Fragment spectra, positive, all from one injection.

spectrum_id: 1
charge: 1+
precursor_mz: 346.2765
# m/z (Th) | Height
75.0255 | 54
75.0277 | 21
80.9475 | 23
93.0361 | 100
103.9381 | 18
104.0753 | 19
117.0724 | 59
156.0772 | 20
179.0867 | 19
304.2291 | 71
Candidate ion formulas, none certain: C19H40NO2S+ (55% of fragment height). Mass differences fit C3H6 to 304.2291. Elutes at 679 s. Collision energy 35.

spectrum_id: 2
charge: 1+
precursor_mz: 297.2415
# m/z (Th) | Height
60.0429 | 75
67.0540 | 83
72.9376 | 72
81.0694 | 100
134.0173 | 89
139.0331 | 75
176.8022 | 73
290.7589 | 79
Tentative composition C18H33O3+. Much of the strong signal is not assigned to this ion. Elutes at 679 s. Collision energy 35.

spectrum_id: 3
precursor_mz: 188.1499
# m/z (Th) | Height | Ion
68.1008 | 16 | 
70.0647 | 100 | C4H8N+ loss of C3H10N4O
129.1019 | 21 | C6H13N2O+ loss of CH5N3
165.1641 | 18 | 
171.1228 | 22 | C7H15N4O+ loss of NH3
188.1495 | 26 | precursor
Ion C7H18N5O+, likely [M+H]+ of C7H17N5O; structure open. Elutes at 680 s. Collision energy 35.
Structure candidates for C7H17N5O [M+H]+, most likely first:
  2-amino-5-(diaminomethylideneamino)-N-methylpentanamide, CNC(=O)C(N)CCCN=C(N)N: 0.15
  2-amino-3-(diaminomethylideneamino)-N-methylpentanamide, CCC(N=C(N)N)C(N)C(=O)NC: 0.06
  N-[1-amino-4-(diaminomethylideneamino)butan-2-yl]acetamide, CC(=O)NC(CN)CCN=C(N)N: 0.05
  2-(2-morpholin-4-ylethylamino)guanidine, NC(N)=NNCCN1CCOCC1: 0.03
  something else: 0.71

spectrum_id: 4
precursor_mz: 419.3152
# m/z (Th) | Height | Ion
71.0853 | 32 | C5H11+
85.0059 | 26 | 
119.8972 | 26 | 
149.0226 | 100 | C8H5O3+
235.0032 | 31 | 
354.8793 | 31 | 
Ion formula C26H43O4+; adduct and structure open. Likely class: Benzene and substituted derivatives. This scan alone may not settle the call. Elutes at 680 s. Collision energy 35.
Structure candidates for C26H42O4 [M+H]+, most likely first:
  Maxacalcitol, C=C1C(=CC=C2CCCC3(C)C2CCC3C(C)OCCC(C)(C)O)CC(O)CC1O: 0.28
  something else: 0.72

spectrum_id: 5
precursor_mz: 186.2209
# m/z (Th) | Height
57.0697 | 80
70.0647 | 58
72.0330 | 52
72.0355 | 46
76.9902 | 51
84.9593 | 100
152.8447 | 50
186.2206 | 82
Tentative composition C12H28N+. Much of the strong signal is not assigned to this ion. Elutes at 680 s. Collision energy 35.

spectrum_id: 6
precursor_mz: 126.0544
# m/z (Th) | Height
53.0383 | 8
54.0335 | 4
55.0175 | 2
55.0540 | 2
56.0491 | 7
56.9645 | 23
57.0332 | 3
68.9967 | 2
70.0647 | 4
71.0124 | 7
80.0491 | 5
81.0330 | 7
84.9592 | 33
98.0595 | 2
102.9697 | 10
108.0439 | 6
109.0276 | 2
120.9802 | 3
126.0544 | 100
Ion C6H8NO2+, likely [M+H]+ of C6H7NO2; structure open. Elutes at 680 s. Collision energy 35.

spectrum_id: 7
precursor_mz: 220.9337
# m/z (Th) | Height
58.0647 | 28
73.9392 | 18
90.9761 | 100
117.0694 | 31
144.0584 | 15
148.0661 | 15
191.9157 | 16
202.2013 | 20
Not annotated. Elutes at 680 s. Collision energy 35.

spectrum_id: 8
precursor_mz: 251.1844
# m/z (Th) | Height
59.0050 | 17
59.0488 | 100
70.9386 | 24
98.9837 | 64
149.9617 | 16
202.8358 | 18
Tentative composition C12H27O5+. This scan alone may not settle the call. Much of the strong signal is not assigned to this ion. Elutes at 680 s. Collision energy 35.

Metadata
Sample origin: Homo sapiens
Acquired on: Obitrap ID-X Tribrid
This injection: method: HILIC, positive ESI, metabolomics; decomposition stage: Skeletonised; time: 790 days post-mortem; material: tibial bone; clinical group: deceased body donor
Study: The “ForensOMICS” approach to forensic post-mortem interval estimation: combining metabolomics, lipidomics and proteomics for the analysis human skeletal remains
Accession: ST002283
